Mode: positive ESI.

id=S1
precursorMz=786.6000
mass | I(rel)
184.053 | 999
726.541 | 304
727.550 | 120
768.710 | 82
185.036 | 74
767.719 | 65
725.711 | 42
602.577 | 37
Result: Best ion formula, uncertain: C44H85NO8P+. A better scan would help confirm this. Retention time: 1321 s.

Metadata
Source: Homo sapiens
MS platform: LTQ Velos ETD
Material: blood plasma
Method: LC-MS/MS lipidomics, positive mode
Clinical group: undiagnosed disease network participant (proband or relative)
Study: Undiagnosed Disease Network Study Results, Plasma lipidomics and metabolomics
